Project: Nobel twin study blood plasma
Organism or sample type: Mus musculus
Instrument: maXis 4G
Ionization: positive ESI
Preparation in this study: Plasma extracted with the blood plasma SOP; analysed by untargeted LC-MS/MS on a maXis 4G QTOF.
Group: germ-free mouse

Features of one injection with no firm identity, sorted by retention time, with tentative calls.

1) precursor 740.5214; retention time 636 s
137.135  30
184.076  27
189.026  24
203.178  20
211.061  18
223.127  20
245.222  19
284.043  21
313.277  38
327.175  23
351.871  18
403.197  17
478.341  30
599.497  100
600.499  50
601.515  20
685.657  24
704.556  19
Tentative composition C41H75NO8P+.

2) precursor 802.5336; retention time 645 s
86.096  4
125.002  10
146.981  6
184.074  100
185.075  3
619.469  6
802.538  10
Tentative composition C44H78NNaO8P+. Likely class: Glycerophospholipids. (p = 0.87).
Peak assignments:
- 86.096 = C5H12N+
- 802.538 = C44H78NNaO8P+ precursor

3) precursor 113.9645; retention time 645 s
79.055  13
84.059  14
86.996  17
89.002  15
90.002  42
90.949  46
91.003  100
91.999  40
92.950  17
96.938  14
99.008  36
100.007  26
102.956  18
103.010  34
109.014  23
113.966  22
Losses from the precursor: NH3 to 96.938.

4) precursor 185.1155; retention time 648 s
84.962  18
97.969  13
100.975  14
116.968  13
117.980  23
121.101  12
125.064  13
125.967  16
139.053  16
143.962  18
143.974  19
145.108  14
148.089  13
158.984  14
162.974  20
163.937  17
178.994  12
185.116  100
Losses from the precursor: CH2O2 + H2O to 121.101.

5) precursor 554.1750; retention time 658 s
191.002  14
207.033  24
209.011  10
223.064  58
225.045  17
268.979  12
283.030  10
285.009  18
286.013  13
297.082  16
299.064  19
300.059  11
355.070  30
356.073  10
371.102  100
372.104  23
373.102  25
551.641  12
Likely siloxane background ion. A better scan would help confirm this. (p = 0.93)

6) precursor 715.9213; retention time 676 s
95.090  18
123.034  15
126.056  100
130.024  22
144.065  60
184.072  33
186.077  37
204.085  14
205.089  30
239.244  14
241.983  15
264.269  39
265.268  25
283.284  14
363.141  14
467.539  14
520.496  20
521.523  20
No annotation.

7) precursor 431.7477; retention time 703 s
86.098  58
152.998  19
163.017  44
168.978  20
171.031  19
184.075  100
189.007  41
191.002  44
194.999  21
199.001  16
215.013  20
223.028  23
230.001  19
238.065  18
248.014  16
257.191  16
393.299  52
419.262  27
Unknown.

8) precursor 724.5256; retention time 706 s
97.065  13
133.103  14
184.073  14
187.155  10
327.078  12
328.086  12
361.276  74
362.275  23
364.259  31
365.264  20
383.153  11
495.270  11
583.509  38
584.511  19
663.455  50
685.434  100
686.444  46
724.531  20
Tentative composition C41H75NO7P+.

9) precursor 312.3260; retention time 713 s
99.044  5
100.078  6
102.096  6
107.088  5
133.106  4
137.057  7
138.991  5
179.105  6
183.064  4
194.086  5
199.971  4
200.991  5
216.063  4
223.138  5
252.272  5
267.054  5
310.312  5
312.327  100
Tentative composition C20H42NO+. The call may need more than this one scan.

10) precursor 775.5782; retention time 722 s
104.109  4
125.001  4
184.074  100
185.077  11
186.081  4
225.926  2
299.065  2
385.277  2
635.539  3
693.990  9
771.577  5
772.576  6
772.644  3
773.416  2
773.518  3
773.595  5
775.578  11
Ion C45H80N2O6P+, likely [M+H]+ of C45H79N2O6P; structure open. A better scan would help confirm this. (p = 0.80).
Peak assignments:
- 125.001 = C2H6O4P+
- 184.074 = C5H15NO4P+
- 775.578 = C45H80N2O6P+ precursor

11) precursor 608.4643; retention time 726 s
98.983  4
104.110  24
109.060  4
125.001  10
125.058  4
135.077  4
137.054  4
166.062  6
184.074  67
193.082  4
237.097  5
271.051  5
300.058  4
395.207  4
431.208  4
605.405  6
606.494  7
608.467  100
A weak lead: LPC 24:0, C32H66NO7P, [M+H]+. (p = 0.52).
Peak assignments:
- 125.001 = C2H6O4P+
- 184.074 = C5H15NO4P+
- 608.467 = C32H67NO7P+ precursor

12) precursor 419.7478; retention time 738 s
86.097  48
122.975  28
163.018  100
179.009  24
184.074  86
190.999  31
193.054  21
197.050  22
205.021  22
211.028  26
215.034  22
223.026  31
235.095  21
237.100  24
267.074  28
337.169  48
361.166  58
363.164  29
Unknown.

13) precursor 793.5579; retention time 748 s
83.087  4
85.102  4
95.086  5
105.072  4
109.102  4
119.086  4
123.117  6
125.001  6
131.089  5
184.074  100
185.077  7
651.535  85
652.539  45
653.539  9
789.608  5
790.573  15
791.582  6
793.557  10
Tentative composition C45H79NO8P+. Likely class: Glycerophospholipids. What was isolated is the M+1 isotope of that ion. (p = 0.87)

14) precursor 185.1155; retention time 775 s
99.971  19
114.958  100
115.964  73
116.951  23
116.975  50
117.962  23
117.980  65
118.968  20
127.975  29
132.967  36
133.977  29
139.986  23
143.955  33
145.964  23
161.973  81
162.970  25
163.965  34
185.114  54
Likely inorganic or metal-containing ion. A better scan would help confirm this. (p = 0.76)

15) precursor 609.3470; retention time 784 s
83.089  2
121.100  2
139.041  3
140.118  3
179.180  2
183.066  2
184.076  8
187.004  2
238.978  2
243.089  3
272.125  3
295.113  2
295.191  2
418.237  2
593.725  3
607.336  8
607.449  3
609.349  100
Not annotated.

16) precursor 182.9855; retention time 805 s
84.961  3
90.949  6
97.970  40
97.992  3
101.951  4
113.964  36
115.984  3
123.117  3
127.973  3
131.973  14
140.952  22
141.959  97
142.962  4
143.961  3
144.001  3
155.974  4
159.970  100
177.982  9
Likely inorganic or metal-containing ion. (p = 0.80)

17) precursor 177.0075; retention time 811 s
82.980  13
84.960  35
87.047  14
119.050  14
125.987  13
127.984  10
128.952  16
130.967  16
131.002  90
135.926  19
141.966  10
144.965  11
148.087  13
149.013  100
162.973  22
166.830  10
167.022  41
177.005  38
Losses from the precursor: CO to 149.013, CH2O2 to 131.002, C2H6O to 130.967.

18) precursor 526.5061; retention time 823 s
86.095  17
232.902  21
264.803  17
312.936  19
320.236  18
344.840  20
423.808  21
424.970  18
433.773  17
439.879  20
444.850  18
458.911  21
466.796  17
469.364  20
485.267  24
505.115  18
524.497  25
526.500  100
Likely inorganic or metal-containing ion. (p = 0.65)

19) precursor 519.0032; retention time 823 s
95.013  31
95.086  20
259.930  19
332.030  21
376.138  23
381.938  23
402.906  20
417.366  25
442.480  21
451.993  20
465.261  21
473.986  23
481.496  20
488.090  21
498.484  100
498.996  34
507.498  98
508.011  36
Losses from the precursor: CH3NO to 473.986.

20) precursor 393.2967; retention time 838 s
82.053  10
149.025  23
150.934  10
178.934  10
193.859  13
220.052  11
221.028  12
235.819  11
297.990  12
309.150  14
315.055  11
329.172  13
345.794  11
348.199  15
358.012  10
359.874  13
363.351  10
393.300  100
Tentative composition C22H42NaO4+. This ion alone may not settle the call. Much of the strong signal is not assigned to this ion.

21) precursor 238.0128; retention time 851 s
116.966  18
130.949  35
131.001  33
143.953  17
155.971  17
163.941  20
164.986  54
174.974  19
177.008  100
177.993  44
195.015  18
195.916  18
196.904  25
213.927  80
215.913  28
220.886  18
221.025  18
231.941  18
Likely inorganic or metal-containing ion. (p = 0.65)

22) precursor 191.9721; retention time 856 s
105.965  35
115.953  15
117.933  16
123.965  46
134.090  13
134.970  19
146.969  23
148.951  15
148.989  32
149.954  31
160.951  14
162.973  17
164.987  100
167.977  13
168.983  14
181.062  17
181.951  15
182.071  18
Likely inorganic or metal-containing ion. (p = 0.65)

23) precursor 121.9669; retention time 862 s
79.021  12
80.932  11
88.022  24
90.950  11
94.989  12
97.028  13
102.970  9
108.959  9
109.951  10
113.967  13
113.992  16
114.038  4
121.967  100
Likely inorganic or metal-containing ion. A better scan would help confirm this. (p = 0.75)

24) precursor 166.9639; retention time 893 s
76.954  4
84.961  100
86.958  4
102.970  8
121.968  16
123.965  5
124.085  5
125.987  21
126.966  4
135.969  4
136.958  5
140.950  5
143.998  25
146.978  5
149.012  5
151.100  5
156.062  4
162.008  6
Likely inorganic or metal-containing ion. (p = 0.80)
